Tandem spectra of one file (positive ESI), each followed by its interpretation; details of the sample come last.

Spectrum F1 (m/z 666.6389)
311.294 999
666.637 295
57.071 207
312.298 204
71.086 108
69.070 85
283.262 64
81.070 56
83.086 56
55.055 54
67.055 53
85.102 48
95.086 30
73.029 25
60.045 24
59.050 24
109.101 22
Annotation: Tentatively dimethylbis[2-(octadecanoyloxy)ethyl]azanium, CCCCCCCCCCCCCCCCCC(=O)OCC[N+](C)(C)CCOC(=O)CCCCCCCCCCCCCCCCC or a related isomer (C42H84NO4, [M]+). Class: Fatty Acyls. Retention 4.1 min.
Assigned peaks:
  55.055 = C4H7+
  57.071 = C4H9+
  67.055 = C5H7+
  69.070 = C5H9+
  71.086 = C5H11+
  81.070 = C6H9+
  83.086 = C6H11+
  85.102 = C6H13+
  311.294 = C20H39O2+
  666.637 = precursor
Possible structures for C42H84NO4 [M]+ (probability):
  dimethylbis[2-(octadecanoyloxy)ethyl]azanium, CCCCCCCCCCCCCCCCCC(=O)OCC[N+](C)(C)CCOC(=O)CCCCCCCCCCCCCCCCC 57%
  other 43%

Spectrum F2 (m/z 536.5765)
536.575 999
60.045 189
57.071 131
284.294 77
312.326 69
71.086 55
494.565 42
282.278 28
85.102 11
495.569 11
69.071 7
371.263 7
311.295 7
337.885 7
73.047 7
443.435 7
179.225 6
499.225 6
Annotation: Tentatively N-hexadecyl-N-octadecylacetamide, CCCCCCCCCCCCCCCCCCN(CCCCCCCCCCCCCCCC)C(C)=O or a related isomer (C36H73NO, [M+H]+). Class: Carboxylic acids and derivatives. Retention 5.0 min.
Assigned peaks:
  57.071 = C4H9+
  60.045 = C2H6NO+
  71.086 = C5H11+
  85.102 = C6H13+
  284.294 = C18H38NO+
  312.326 = C20H42NO+
  494.565 = C34H72N+
  536.575 = precursor
Possible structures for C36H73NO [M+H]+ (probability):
  N-hexadecyl-N-octadecylacetamide, CCCCCCCCCCCCCCCCCCN(CCCCCCCCCCCCCCCC)C(C)=O 53%
  other 47%

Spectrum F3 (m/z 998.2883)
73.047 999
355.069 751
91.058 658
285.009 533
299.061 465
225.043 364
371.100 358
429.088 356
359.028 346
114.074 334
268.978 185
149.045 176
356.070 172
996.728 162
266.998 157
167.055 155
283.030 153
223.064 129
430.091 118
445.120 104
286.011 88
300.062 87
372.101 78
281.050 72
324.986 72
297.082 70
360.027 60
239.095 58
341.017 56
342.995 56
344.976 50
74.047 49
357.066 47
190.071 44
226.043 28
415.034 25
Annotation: Reads as siloxane background ion. Retention 4.3 min.

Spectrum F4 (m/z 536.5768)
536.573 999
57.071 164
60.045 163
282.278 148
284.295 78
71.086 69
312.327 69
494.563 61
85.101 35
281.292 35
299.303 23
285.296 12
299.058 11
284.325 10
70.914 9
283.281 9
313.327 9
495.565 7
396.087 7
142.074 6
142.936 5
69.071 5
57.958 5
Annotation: By mass alone: 85.101 C6H13+, 71.086 C5H11+. No formula scored well. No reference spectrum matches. Retention 4.4 min.

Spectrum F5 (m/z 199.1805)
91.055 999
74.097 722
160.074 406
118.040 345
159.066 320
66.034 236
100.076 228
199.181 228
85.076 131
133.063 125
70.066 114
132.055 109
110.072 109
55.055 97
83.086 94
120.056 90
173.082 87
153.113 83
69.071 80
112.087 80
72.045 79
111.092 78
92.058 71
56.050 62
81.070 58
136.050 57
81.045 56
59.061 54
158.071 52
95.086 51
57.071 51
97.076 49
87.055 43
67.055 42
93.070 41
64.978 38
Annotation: Tentative composition C11H23N2O+. This spectrum alone may not be enough to confirm it. Retention 5.3 min.
Assigned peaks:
  55.055 = C4H7+
  56.050 = C3H6N+
  57.071 = C4H9+
  59.061 = C2H7N2+
  66.034 = C4H4N+
  67.055 = C5H7+
  69.071 = C5H9+
  70.066 = C4H8N+
  72.045 = C3H6NO+
  74.097 = C4H12N+
  81.045 = C4H5N2+
  81.070 = C6H9+
  83.086 = C6H11+
  85.076 = C4H9N2+
  87.055 = C3H7N2O+
  91.055 = C7H7+
  93.070 = C7H9+
  95.086 = C7H11+
  97.076 = C5H9N2+
  100.076 = C5H10NO+
  111.092 = C6H11N2+
  199.181 = precursor
Possible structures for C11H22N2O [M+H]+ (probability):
  3-cyclohexyl-1,1-diethylurea, CCN(CC)C(=O)NC1CCCCC1 30%
  3-(cyclopentylmethyl)-1,1-diethylurea, CCN(CC)C(=O)NCC1CCCC1 4%
  other 66%

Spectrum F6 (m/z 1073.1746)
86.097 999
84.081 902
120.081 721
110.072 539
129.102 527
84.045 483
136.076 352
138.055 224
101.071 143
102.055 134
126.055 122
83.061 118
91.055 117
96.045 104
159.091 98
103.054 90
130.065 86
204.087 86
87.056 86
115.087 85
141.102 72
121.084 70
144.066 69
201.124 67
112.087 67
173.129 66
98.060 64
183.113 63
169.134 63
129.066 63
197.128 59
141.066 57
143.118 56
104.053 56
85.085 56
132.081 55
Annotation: By mass alone: 173.129 C8H17N2O2+, 169.134 C9H17N2O+, 159.091 C10H11N2+, 144.066 C6H10NO3+, 143.118 C7H15N2O+, 141.102 C7H13N2O+, 141.066 C6H9N2O2+, 138.055 C7H8NO2+, 136.076 C8H10NO+, 132.081 C9H10N+, 130.065 C9H8N+, 129.102 C6H13N2O+, 129.066 C5H9N2O2+, 126.055 C6H8NO2+, 120.081 C8H10N+, 115.087 C5H11N2O+, 112.087 C5H10N3+, 110.072 C5H8N3+, 103.054 C8H7+, 102.055 C4H8NO2+, 101.071 C4H9N2O+, 98.060 C5H8NO+, 96.045 C5H6NO+, 91.055 C7H7+, 87.056 C3H7N2O+, 86.097 C5H12N+, 84.081 C5H10N+, 84.045 C4H6NO+, 83.061 C4H7N2+. No formula scored well. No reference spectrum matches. Retention 5.7 min.

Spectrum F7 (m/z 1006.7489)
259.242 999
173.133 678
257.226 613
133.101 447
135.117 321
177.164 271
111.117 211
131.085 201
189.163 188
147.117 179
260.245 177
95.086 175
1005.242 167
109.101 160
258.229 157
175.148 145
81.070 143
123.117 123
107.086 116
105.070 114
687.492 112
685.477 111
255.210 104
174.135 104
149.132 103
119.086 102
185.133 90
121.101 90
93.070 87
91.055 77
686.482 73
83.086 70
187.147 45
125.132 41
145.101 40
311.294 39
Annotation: By mass alone: 173.133 C13H17+, 149.132 C11H17+, 147.117 C11H15+, 135.117 C10H15+, 133.101 C10H13+, 131.085 C10H11+, 123.117 C9H15+, 121.101 C9H13+, 119.086 C9H11+, 111.117 C8H15+, 109.101 C8H13+, 107.086 C8H11+, 105.070 C8H9+, 95.086 C7H11+, 93.070 C7H9+, 91.055 C7H7+, 83.086 C6H11+, 81.070 C6H9+. No formula scored well. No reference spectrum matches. Retention 4.6 min.

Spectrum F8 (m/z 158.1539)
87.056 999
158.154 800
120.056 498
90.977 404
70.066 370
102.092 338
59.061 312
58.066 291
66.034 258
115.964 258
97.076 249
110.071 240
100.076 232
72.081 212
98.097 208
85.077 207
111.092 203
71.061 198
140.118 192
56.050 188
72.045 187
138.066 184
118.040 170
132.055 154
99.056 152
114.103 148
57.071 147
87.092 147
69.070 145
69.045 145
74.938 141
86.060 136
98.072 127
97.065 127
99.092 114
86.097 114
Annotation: Likely formula C9H19NO ([M+H]+, ion C9H20NO+). Much of the strong signal is not assigned to this ion. Retention 4.5 min.

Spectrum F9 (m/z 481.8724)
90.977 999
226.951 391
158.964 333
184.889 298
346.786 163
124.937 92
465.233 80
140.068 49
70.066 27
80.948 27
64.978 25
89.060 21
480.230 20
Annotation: Reads as inorganic or metal-containing ion. Retention 5.6 min.

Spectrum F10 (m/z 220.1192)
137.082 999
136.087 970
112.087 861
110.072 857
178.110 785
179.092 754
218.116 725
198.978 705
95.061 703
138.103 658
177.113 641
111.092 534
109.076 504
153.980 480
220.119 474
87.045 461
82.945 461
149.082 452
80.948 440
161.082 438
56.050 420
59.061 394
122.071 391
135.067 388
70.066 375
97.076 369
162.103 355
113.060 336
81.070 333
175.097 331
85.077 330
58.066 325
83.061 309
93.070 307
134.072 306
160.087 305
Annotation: Tentative composition C10H14N5O+. This ion alone may not settle the call. Retention 3.7 min.
Assigned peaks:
  56.050 = C3H6N+
  58.066 = C3H8N+
  59.061 = C2H7N2+
  70.066 = C4H8N+
  81.070 = C6H9+
  83.061 = C4H7N2+
  85.077 = C4H9N2+
  93.070 = C7H9+
  95.061 = C5H7N2+
  97.076 = C5H9N2+
  109.076 = C6H9N2+
  110.072 = C5H8N3+
  111.092 = C6H11N2+
  112.087 = C5H10N3+
  122.071 = C6H8N3+
  134.072 = C7H8N3+
  135.067 = C6H7N4+
  136.087 = C7H10N3+
  137.082 = C6H9N4+
  138.103 = C7H12N3+
  149.082 = C7H9N4+
  160.087 = C9H10N3+
  161.082 = C8H9N4+
  162.103 = C9H12N3+
  175.097 = C9H11N4+
  178.110 = C8H12N5+
  179.092 = C8H11N4O+

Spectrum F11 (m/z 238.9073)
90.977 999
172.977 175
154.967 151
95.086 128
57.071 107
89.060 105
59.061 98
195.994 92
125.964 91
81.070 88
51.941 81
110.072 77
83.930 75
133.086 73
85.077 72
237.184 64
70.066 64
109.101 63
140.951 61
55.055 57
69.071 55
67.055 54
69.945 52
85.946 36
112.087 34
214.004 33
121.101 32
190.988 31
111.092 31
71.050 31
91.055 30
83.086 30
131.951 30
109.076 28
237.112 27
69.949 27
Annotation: No formula scored well. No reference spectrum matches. Retention 5.6 min.

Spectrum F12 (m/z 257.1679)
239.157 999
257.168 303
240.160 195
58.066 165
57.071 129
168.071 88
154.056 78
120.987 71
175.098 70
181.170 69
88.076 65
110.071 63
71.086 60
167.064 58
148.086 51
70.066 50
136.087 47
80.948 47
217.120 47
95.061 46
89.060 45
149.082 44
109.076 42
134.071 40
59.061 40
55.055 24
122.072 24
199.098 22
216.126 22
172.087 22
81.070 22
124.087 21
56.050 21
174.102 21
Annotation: Mass differences fit H2O to 239.157. Ranked ion formulas (unconfirmed): C13H25N2OS+ (42% of fragment height). If right, neutral C13H24N2OS, [M+H]+. If C13H25N2OS+: assigned ions: 239.157 C13H23N2S+, 181.170 C11H21N2+, 109.076 C6H9N2+, 95.061 C5H7N2+, 88.076 C4H10NO+, 71.086 C5H11+, 70.066 C4H8N+, 58.066 C3H8N+, 57.071 C4H9+. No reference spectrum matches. Retention 5.5 min.

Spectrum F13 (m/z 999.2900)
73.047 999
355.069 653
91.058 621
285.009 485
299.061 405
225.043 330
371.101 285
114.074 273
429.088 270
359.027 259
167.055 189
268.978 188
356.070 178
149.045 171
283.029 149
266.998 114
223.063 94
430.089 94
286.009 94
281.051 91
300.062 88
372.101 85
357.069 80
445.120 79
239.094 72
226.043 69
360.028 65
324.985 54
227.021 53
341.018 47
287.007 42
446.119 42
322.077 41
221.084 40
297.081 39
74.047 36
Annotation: Reads as siloxane background ion. Retention 4.9 min.

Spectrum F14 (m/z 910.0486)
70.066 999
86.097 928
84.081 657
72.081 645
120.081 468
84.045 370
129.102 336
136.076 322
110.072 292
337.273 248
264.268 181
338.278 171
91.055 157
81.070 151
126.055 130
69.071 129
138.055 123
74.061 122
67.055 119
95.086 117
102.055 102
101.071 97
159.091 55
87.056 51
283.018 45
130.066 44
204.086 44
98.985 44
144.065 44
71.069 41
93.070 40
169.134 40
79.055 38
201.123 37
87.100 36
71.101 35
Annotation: By mass alone: 159.091 C10H11N2+, 138.055 C7H8NO2+, 136.076 C8H10NO+, 129.102 C6H13N2O+, 126.055 C6H8NO2+, 120.081 C8H10N+, 110.072 C5H8N3+, 102.055 C4H8NO2+, 101.071 C4H9N2O+, 95.086 C7H11+, 91.055 C7H7+, 87.056 C3H7N2O+, 86.097 C5H12N+, 84.081 C5H10N+, 84.045 C4H6NO+, 81.070 C6H9+, 74.061 C3H8NO+. No formula scored well. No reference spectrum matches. Retention 5.7 min.

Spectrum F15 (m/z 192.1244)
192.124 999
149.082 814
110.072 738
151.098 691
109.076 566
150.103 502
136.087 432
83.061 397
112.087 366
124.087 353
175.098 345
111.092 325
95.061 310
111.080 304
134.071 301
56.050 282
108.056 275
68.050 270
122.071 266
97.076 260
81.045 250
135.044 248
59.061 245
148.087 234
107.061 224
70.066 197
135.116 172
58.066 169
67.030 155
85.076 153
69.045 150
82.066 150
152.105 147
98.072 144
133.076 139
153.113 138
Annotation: Tentative composition C9H14N5+. Retention 4.6 min.
Assigned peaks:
  56.050 = C3H6N+
  58.066 = C3H8N+
  59.061 = C2H7N2+
  67.030 = C3H3N2+
  68.050 = C4H6N+
  69.045 = C3H5N2+
  70.066 = C4H8N+
  81.045 = C4H5N2+
  82.066 = C5H8N+
  83.061 = C4H7N2+
  85.076 = C4H9N2+
  95.061 = C5H7N2+
  97.076 = C5H9N2+
  98.072 = C4H8N3+
  107.061 = C6H7N2+
  108.056 = C5H6N3+
  109.076 = C6H9N2+
  110.072 = C5H8N3+
  111.092 = C6H11N2+
  112.087 = C5H10N3+
  122.071 = C6H8N3+
  124.087 = C6H10N3+
  133.076 = C8H9N2+
  134.071 = C7H8N3+
  136.087 = C7H10N3+
  148.087 = C8H10N3+
  149.082 = C7H9N4+
  150.103 = C8H12N3+
  151.098 = C7H11N4+
  153.113 = C7H13N4+
  175.098 = C9H11N4+
  192.124 = precursor

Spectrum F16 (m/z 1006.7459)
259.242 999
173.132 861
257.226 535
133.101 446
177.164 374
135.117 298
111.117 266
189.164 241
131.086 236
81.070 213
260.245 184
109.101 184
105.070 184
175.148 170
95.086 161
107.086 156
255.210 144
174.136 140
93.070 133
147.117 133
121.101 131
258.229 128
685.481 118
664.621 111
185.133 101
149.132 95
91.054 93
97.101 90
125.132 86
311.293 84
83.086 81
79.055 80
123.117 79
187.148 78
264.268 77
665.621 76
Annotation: By mass alone: 173.132 C13H17+, 149.132 C11H17+, 147.117 C11H15+, 135.117 C10H15+, 133.101 C10H13+, 131.086 C10H11+, 125.132 C9H17+, 123.117 C9H15+, 121.101 C9H13+, 111.117 C8H15+, 109.101 C8H13+, 107.086 C8H11+, 105.070 C8H9+, 97.101 C7H13+, 95.086 C7H11+, 93.070 C7H9+, 91.054 C7H7+, 83.086 C6H11+, 81.070 C6H9+, 79.055 C6H7+. No formula scored well. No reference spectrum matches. Retention 4.0 min.

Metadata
Organism: Mus musculus
MS platform: Q Exactive
Method: C8 column, positive mode, Q Exactive
Run type: standard
Title: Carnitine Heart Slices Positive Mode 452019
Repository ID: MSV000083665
